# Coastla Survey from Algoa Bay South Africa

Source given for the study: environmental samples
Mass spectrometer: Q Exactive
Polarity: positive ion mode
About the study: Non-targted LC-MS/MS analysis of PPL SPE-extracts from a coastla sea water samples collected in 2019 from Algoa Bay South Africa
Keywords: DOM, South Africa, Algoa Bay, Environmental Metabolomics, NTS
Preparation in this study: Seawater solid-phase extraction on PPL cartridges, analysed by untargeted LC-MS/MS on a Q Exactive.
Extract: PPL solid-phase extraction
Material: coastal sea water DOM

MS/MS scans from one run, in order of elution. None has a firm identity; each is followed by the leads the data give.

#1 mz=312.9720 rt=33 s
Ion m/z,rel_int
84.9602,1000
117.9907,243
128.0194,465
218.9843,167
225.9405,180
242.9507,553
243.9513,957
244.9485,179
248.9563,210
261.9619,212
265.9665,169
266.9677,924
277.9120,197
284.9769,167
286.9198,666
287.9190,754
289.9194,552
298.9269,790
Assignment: Reads as inorganic or metal-containing ion. (p = 0.65)

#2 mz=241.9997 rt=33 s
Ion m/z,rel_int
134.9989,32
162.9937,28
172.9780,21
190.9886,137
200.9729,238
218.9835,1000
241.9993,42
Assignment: Reads as inorganic or metal-containing ion. (p = 0.80)

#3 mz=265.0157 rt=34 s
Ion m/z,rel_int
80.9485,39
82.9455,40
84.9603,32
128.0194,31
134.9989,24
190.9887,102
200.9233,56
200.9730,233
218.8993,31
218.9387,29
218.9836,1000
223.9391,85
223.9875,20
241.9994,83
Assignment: Reads as metal adduct ion. (p = 0.66)

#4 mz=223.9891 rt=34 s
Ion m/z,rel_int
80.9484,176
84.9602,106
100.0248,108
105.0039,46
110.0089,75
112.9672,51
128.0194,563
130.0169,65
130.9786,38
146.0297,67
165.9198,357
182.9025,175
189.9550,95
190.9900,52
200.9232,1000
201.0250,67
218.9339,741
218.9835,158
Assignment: Reads as inorganic or metal-containing ion. (p = 0.80)

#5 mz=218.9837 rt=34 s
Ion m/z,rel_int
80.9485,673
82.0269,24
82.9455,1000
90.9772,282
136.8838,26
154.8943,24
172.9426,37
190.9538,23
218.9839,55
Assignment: Reads as inorganic or metal-containing ion. (p = 0.80)

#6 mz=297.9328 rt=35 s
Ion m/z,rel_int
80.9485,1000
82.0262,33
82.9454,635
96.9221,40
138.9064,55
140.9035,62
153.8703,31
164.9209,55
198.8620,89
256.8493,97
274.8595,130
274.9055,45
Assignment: Reads as inorganic or metal-containing ion. (p = 0.80)

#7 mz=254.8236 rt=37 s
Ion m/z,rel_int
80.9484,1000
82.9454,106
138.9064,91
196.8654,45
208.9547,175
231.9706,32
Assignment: Reads as inorganic or metal-containing ion. (p = 0.80)

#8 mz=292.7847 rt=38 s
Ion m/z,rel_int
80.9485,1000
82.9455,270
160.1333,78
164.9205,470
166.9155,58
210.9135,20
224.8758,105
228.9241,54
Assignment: Reads as inorganic or metal-containing ion. (p = 0.80)

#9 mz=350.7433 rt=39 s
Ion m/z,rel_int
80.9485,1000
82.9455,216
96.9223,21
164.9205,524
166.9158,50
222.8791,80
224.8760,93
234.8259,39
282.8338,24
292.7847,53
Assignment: Reads as inorganic or metal-containing ion. (p = 0.80)

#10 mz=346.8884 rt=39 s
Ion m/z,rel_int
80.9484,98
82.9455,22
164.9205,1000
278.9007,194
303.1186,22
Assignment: Reads as inorganic or metal-containing ion. (p = 0.80)

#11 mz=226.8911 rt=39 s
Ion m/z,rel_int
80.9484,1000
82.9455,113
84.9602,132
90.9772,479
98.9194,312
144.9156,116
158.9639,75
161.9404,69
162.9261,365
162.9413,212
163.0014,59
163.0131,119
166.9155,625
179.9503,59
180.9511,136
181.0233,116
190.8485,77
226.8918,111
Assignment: Reads as inorganic or metal-containing ion. (p = 0.80)

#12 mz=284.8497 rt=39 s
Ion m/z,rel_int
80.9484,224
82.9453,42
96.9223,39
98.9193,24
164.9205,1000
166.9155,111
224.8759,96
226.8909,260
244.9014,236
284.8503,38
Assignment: Reads as inorganic or metal-containing ion. (p = 0.80)

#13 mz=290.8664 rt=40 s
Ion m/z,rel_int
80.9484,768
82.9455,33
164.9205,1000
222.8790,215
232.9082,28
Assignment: Reads as inorganic or metal-containing ion. (p = 0.80)

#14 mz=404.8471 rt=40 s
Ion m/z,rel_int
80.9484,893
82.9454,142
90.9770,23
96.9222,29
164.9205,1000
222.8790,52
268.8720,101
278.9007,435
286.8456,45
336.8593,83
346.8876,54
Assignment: Reads as inorganic or metal-containing ion. (p = 0.80)

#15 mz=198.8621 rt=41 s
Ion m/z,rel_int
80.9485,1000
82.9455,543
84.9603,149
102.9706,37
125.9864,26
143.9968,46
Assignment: Reads as inorganic or metal-containing ion. (p = 0.80)
